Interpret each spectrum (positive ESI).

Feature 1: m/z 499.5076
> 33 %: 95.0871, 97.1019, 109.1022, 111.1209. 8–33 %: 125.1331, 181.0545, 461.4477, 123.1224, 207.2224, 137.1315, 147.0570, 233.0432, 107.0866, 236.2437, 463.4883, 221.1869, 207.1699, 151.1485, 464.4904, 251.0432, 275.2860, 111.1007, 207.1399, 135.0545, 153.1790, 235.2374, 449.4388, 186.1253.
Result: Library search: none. No formula scored well. Losses from the precursor: 2 H2O to 463.4883. Small ions: 151.1485 C11H19+, 125.1331 C9H17+, 109.1022 C8H13+, 107.0866 C8H11+, 97.1019 C7H13+. RT 8.9 min.

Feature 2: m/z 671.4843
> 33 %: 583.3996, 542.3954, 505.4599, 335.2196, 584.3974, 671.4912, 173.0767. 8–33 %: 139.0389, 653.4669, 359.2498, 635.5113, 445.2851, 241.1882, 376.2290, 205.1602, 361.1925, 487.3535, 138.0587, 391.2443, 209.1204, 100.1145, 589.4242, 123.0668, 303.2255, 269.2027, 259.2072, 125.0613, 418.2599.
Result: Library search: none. No formula scored well. Losses from the precursor: HCl to 635.5113. RT 8.9 min.

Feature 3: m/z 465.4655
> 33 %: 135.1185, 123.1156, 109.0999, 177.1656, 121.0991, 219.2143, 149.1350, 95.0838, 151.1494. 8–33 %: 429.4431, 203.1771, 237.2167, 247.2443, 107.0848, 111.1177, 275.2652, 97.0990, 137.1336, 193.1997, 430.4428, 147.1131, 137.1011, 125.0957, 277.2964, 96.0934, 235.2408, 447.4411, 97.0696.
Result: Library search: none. No formula scored well. Losses from the precursor: 2 H2O to 429.4431. Small ions: 151.1494 C11H19+, 137.1336 C10H17+, 111.1177 C8H15+. RT 8.9 min.

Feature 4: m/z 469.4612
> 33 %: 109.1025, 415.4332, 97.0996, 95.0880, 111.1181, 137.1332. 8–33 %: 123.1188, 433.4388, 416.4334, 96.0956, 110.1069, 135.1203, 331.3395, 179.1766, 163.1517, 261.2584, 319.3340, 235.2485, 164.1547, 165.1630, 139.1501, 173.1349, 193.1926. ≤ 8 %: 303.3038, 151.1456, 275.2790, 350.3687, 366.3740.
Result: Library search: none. No formula scored well. Losses from the precursor: 2 H2O to 433.4388. Small ions: 137.1332 C10H17+, 111.1181 C8H15+. RT 8.8 min.

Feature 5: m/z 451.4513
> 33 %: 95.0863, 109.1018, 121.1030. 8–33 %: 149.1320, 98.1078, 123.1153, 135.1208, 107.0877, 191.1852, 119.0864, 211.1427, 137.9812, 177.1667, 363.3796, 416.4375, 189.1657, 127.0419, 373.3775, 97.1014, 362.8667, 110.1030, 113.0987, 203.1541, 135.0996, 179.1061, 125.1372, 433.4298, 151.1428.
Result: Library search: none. No formula scored well. Small ions: 119.0864 C9H11+, 109.1018 C8H13+, 97.1014 C7H13+, 95.0863 C7H11+. RT 8.8 min.

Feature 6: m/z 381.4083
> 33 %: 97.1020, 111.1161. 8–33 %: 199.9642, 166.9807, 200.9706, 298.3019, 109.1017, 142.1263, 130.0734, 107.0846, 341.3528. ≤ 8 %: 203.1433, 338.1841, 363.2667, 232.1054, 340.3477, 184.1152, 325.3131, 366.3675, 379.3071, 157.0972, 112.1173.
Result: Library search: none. Candidate ion formulas, none certain: C26H53O+ 0.49. Small ions: 111.1161 C8H15+, 109.1017 C8H13+, 97.1020 C7H13+. RT 9.0 min.

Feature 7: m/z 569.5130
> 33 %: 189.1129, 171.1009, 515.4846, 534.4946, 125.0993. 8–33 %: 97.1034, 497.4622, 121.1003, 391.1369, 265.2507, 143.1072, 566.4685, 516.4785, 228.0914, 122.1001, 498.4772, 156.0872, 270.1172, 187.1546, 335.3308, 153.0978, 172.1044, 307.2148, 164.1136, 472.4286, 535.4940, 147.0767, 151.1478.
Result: Best ion formula, uncertain: C35H69O5+. RT 9.7 min.

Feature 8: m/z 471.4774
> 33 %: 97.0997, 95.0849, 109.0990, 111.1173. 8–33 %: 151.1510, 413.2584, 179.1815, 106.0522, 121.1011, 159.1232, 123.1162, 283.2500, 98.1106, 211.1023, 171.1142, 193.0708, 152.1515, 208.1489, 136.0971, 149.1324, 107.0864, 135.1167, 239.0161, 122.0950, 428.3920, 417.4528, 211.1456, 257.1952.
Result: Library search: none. No formula scored well. Small ions: 149.1324 C11H17+, 136.0971 C5H14NO3+, 135.1167 C10H15+, 121.1011 C9H13+, 111.1173 C8H15+, 107.0864 C8H11+. RT 8.5 min.

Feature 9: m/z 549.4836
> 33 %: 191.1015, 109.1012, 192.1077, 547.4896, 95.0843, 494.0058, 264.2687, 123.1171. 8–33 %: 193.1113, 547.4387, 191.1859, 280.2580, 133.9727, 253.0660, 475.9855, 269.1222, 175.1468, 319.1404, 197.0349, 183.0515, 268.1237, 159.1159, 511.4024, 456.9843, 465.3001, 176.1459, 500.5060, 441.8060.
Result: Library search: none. No formula scored well. Small ions: 123.1171 C9H15+, 109.1012 C8H13+. RT 9.6 min.

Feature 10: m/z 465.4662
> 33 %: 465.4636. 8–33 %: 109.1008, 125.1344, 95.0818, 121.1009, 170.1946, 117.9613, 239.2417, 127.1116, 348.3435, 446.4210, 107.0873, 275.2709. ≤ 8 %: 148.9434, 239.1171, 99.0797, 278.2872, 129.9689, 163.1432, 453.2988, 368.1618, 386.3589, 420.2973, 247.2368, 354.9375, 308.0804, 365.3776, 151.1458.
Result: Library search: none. No formula scored well. Small ions: 163.1432 C7H19N2O2+, 121.1009 C9H13+, 109.1008 C8H13+. RT 10.2 min.

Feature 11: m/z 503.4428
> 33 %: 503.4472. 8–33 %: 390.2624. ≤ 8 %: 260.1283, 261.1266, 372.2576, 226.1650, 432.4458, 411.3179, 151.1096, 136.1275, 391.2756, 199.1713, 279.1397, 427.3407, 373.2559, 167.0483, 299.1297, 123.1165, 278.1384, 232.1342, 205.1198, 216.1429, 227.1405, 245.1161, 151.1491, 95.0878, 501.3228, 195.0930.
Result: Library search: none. No formula scored well. Small ions: 151.1491 C11H19+, 123.1165 C9H15+. RT 9.0 min.

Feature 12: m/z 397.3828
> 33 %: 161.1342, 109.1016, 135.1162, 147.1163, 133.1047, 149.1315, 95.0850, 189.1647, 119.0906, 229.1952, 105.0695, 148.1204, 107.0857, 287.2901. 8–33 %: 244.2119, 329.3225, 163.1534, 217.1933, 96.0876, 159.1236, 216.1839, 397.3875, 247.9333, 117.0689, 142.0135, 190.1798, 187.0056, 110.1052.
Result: Best ion formula, uncertain: C29H49+. RT 10.2 min.

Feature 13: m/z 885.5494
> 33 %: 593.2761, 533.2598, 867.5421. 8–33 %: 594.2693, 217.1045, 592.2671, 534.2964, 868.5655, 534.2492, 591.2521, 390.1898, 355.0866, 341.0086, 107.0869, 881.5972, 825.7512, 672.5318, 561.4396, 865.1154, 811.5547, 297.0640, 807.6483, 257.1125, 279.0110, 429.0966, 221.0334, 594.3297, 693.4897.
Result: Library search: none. No formula scored well. Losses from the precursor: H2O to 867.5421, C2H2O3 to 811.5547, C12H20O10 to 561.4396. RT 10.0 min.

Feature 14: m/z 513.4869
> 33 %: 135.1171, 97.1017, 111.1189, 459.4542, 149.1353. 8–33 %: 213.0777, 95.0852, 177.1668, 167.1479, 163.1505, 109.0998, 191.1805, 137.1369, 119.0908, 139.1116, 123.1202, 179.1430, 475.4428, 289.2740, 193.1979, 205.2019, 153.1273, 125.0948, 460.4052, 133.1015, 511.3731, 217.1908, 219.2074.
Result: Best ion formula, uncertain: C32H65O4+. Some main peaks are unassigned, so the spectrum may be mixed. RT 8.7 min.

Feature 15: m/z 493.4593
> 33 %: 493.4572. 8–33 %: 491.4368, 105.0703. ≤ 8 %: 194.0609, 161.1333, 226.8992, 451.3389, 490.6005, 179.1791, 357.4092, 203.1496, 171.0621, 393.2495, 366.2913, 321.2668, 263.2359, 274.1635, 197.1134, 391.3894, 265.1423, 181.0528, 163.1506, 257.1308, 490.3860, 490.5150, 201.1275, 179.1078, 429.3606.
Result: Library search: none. No formula scored well. Small ions: 161.1333 C12H17+, 105.0703 C8H9+. RT 8.7 min.

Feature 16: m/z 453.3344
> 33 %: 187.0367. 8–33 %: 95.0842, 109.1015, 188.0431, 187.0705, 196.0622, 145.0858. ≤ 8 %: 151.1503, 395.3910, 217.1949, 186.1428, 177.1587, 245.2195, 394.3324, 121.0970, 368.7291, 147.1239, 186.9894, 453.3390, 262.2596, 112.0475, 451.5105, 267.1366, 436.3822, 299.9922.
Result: Best ion formula, uncertain: C28H46NaO3+. Another ion of the same compound would help confirm this. RT 9.3 min.
Peak formulas, by exact mass: 109.1015 = C8H13+ | 145.0858 = C7H13O3+ | 187.0367 = C9H8NaO3+ | 217.1949 = C16H25+

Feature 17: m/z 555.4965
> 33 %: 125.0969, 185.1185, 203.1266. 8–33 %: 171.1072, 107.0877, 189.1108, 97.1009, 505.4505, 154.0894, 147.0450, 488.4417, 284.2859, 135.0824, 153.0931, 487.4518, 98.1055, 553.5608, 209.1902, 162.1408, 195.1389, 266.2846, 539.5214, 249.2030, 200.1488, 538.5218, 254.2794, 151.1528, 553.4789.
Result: Best ion formula, uncertain: C34H67O5+. RT 9.9 min.
Peak formulas, by exact mass: 97.1009 = C7H13+ | 125.0969 = C8H13O+ | 185.1185 = C10H17O3+ | 189.1108 = C9H17O4+ | 195.1389 = C12H19O2+ | 203.1266 = C10H19O4+ | 209.1902 = C14H25O+ | 487.4518 = C33H59O2+ loss of CH8O3

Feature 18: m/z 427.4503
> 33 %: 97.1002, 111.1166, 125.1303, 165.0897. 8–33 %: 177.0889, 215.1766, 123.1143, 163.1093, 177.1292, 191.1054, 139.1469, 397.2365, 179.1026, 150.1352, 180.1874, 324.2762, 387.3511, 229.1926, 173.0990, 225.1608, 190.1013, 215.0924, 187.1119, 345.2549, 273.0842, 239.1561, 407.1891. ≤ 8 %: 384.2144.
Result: Best ion formula, uncertain: C28H59O2+. RT 9.7 min.

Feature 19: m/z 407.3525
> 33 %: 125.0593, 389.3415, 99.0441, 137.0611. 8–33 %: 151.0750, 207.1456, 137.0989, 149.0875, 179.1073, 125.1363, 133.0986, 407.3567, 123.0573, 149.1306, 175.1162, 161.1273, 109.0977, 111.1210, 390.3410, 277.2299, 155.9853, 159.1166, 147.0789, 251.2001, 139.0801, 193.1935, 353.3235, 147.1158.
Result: Best ion formula, uncertain: C26H47O3+. RT 9.0 min.

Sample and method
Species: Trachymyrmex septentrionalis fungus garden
Instrument: maXis
Sample metadata: latitude and longitude as deposited: 35.88 N, 78.76 W; material: fungus garden; method: reverse phase C18, ESI positive, maXis Q-TOF; extract: dichloromethane-methanol 2:1
Data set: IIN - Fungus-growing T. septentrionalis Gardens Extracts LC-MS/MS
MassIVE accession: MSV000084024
